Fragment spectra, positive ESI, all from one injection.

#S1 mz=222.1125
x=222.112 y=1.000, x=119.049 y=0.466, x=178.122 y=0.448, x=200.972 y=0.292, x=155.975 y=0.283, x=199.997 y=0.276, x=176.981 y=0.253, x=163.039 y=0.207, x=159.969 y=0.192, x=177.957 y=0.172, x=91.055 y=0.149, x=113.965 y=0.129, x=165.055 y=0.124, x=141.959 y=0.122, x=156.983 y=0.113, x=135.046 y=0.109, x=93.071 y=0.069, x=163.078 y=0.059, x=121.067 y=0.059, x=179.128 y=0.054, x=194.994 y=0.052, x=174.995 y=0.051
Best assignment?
Composition C12H16NO3+; not identified further. Elutes at 153 s.

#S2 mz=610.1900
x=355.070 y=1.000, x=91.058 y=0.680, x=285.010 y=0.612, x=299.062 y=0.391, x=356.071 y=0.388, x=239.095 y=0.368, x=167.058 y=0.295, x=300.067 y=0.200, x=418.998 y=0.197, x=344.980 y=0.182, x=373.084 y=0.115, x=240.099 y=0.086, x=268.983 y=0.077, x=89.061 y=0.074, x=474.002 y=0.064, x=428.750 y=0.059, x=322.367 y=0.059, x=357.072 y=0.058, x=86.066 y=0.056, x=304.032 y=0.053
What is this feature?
Likely siloxane background ion. Confidence 0.95. Elutes at 145 s.

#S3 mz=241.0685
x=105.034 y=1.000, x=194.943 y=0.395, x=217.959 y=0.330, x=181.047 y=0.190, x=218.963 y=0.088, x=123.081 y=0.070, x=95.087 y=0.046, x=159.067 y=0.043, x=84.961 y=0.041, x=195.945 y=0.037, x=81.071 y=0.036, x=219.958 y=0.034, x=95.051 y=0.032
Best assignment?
[M+Na]+ of C9H14O6, probably triacetin, CC(=O)OCC(COC(C)=O)OC(C)=O. Confidence 0.71. Elutes at 151 s.
Structure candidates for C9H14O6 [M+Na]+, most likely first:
  triacetin, CC(=O)OCC(COC(C)=O)OC(C)=O, p=71%
  1,1-diacetyloxypropan-2-yl acetate, CC(=O)OC(C)C(OC(C)=O)OC(C)=O, p=5%
  not listed, p=24%
Annotated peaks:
  95.087: C7H11+
  105.034: C7H5O+
  123.081: C8H11O+
  159.067: C7H11O4+ loss of C2H3NaO2
  181.047: C7H10NaO4+ loss of C2H4O2

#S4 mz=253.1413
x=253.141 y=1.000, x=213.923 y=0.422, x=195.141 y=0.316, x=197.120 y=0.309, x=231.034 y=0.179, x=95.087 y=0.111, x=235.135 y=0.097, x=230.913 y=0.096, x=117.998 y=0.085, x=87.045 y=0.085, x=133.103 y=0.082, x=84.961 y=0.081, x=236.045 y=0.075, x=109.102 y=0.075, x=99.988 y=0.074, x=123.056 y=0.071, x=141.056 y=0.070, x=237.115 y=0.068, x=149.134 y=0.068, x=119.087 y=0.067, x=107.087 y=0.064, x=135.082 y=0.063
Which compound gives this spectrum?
Best ion formula, uncertain: C12H22NaO4+. This spectrum alone may not be enough to confirm it. Elutes at 145 s.

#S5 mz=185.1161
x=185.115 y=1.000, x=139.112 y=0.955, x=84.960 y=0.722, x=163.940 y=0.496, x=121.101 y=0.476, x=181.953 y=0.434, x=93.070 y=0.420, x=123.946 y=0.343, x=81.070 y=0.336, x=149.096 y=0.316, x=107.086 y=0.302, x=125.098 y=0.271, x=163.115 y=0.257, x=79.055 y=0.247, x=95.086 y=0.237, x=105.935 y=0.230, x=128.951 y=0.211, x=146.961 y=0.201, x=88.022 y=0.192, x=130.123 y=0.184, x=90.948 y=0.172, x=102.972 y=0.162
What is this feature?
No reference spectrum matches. No formula scored well. Losses from the precursor: 2 H2O to 149.096, CH2O2 to 139.112. Low-mass fragments fit 107.086 C8H11+, 95.086 C7H11+, 93.070 C7H9+, 81.070 C6H9+, 79.055 C6H7+. Elutes at 152 s.

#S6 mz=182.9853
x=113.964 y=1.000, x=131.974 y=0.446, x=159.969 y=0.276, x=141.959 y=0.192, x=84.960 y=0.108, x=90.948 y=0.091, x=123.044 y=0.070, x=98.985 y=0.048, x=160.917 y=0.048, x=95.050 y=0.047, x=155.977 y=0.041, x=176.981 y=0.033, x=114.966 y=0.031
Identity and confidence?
Likely inorganic or metal-containing ion. Confidence 0.80. Elutes at 158 s.

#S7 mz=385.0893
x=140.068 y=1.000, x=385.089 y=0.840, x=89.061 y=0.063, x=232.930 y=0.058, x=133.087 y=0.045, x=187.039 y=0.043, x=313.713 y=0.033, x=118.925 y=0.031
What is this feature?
Composition C18H18NaO8+; not identified further. This ion alone may not settle the call. Some main peaks are unassigned, so the spectrum may be mixed. Elutes at 160 s.

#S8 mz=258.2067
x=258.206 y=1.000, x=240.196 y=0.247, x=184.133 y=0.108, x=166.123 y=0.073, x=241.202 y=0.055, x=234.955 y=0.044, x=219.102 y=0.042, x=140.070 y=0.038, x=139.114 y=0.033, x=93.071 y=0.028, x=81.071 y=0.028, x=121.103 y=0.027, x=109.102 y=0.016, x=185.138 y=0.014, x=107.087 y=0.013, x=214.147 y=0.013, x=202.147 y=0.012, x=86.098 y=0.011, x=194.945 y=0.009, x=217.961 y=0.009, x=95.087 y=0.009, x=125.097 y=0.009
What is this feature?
Ion C14H28NO3+, likely [M+H]+ of C14H27NO3; structure open. A better scan would help confirm this. Confidence 0.72. Elutes at 147 s.
Structure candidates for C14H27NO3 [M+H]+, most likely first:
  12-acetamidododecanoic acid, CC(=O)NCCCCCCCCCCCC(=O)O, p=28%
  not listed, p=72%
Annotated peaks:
  81.071: C6H9+
  93.071: C7H9+
  109.102: C8H13+
  184.133: C10H18NO2+ loss of C4H10O
  240.196: C14H26NO2+ loss of H2O
  258.206: C14H28NO3+ precursor

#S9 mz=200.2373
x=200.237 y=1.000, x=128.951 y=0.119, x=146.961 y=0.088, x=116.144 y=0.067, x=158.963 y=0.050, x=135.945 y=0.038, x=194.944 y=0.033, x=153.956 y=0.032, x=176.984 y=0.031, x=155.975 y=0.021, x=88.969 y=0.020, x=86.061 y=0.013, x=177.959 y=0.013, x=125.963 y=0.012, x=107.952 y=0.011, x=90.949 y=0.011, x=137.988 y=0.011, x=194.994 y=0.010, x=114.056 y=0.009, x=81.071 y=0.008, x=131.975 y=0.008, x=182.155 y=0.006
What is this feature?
Likely inorganic or metal-containing ion. Confidence 0.80. Elutes at 158 s.

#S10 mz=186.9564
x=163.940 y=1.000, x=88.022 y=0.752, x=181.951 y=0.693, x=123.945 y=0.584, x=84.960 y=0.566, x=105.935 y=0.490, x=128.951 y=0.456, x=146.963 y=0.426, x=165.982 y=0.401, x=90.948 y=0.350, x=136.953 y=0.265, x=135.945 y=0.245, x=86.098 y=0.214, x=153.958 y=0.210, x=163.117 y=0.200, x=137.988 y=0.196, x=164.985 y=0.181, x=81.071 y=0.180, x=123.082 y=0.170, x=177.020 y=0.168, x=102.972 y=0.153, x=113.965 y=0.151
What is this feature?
Likely inorganic or metal-containing ion. Confidence 0.80. Elutes at 146 s.

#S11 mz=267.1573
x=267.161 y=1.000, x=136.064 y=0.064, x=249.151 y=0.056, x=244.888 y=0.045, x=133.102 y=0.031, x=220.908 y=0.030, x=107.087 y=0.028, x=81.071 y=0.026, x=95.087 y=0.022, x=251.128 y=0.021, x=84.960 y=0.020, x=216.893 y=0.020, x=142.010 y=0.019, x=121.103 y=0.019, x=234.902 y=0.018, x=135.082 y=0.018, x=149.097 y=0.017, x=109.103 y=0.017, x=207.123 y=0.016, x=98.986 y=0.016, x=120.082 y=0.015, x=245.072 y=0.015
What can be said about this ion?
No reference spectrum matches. No formula scored well. Low-mass fragments fit 95.087 C7H11+, 81.071 C6H9+. Elutes at 152 s.

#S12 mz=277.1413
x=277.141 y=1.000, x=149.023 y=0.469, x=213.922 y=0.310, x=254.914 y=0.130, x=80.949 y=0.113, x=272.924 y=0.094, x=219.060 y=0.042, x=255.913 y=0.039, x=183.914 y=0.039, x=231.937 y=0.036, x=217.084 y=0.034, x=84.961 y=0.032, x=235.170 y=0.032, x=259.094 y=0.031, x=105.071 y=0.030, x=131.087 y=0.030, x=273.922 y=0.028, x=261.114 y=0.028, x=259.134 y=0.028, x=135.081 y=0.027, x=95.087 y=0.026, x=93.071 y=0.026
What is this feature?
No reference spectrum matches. No formula scored well. Low-mass fragments fit 135.081 C9H11O+, 105.071 C8H9+, 95.087 C7H11+. Elutes at 161 s.

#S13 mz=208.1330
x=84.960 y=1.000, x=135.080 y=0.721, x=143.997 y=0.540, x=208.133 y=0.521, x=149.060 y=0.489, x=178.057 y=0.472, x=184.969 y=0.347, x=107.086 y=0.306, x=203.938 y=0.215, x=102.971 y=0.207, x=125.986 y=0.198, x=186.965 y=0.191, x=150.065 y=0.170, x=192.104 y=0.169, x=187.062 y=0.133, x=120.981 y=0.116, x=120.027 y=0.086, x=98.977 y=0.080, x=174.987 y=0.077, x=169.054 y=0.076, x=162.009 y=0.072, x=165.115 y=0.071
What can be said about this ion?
Composition C12H18NO2+; not identified further. Some main peaks are unassigned, so the spectrum may be mixed. Elutes at 155 s.

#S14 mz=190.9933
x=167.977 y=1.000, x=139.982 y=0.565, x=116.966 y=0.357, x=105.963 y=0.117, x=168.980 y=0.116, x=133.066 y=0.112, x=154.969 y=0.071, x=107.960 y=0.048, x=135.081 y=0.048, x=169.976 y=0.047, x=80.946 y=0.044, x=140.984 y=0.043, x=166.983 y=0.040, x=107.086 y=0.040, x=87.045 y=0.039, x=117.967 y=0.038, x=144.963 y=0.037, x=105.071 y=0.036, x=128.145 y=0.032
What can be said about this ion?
Likely inorganic or metal-containing ion. Confidence 0.80. Elutes at 155 s.

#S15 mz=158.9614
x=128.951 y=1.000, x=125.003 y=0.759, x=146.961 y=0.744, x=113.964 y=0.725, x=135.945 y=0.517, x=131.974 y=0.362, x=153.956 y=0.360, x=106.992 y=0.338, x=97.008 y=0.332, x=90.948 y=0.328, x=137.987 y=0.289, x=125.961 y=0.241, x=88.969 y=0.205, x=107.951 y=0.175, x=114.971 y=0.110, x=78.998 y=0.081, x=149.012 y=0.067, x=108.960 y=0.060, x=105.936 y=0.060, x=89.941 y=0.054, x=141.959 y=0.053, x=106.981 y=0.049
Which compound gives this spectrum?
Likely inorganic or metal-containing ion. Confidence 0.80. Elutes at 156 s.

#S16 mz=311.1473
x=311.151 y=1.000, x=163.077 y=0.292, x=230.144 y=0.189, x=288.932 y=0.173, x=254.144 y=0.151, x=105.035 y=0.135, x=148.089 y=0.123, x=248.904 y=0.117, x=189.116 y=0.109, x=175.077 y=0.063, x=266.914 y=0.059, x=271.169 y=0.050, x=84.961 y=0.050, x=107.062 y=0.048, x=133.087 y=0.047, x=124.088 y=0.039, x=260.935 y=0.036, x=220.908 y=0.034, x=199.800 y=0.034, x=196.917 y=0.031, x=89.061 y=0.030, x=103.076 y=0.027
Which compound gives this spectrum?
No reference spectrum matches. No formula scored well. Low-mass fragments fit 103.076 C5H11O2+, 89.061 C4H9O2+. Elutes at 149 s.

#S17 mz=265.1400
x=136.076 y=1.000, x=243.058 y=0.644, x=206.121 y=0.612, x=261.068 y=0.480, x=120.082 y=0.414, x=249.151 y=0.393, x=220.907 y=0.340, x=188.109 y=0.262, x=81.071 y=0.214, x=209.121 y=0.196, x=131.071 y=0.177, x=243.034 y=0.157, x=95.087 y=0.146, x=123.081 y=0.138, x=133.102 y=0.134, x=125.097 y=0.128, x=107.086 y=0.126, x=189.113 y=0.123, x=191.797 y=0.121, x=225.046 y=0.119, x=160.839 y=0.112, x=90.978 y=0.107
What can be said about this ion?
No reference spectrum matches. No formula scored well. Low-mass fragments fit 131.071 C6H11O3+, 125.097 C8H13O+, 123.081 C8H11O+, 107.086 C8H11+, 81.071 C6H9+. Elutes at 157 s.

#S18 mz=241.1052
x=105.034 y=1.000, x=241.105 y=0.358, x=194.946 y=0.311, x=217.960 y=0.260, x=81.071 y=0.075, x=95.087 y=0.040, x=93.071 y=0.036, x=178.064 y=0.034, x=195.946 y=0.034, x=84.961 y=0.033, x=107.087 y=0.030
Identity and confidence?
Best ion formula, uncertain: C12H17O5+. A better scan would help confirm this. Confidence 0.82. Elutes at 159 s.
Annotated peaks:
  95.087: C7H11+
  105.034: C7H5O+

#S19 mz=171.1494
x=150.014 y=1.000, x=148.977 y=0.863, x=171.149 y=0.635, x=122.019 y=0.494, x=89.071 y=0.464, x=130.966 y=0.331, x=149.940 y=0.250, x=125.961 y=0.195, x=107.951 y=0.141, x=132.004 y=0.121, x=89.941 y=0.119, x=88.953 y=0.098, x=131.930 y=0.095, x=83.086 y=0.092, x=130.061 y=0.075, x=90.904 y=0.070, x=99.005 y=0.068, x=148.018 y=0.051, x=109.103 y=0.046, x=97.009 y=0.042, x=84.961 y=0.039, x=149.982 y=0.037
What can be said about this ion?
Best ion formula, uncertain: C9H19N2O+. This spectrum alone may not be enough to confirm it. Some main peaks are unassigned, so the spectrum may be mixed. Elutes at 153 s.

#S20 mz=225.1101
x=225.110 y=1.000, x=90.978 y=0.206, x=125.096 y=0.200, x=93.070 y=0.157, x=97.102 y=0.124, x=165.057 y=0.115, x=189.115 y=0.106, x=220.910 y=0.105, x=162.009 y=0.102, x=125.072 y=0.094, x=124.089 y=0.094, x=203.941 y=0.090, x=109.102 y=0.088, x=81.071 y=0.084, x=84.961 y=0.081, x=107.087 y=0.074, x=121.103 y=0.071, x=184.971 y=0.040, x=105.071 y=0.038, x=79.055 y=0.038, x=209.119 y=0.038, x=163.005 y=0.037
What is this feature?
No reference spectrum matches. No formula scored well. Low-mass fragments fit 97.102 C7H13+. Elutes at 152 s.

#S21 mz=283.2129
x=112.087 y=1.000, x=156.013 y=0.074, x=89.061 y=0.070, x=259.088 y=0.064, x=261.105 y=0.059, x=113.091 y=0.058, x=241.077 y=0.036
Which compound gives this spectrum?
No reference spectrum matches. Tentative formulas, best first: C14H27N4O2+, score 0.08. Elutes at 146 s.

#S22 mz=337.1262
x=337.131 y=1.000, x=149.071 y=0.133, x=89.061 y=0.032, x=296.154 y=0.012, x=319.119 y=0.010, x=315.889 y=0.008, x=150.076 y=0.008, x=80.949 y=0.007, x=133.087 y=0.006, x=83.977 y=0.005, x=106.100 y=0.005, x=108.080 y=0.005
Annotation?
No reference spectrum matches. Tentative formulas, best first: C12H21N2O9+, score 0.10. Elutes at 151 s.

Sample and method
Study organism: Homo sapiens
MS platform: Q Exactive
Preparation in this study: Soil swab extracts analysed by LC-MS/MS on a Q Exactive; injection blanks and an extraction blank included.
Study design: Soil collected beneath the left hip of two human corpses in a forensic decomposition study was sampled at multiple time points after placement. The design follows soil metabolite changes over days of decomposition, including before and after rupture.
Treatment: corpse decomposition
Setting: pine forest
Time: 12 days since placement
Health: post rupture
Material: soil beneath corpse left hip
Project: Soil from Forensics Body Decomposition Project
Tags: Corpse, Swab, Decomposition
Repository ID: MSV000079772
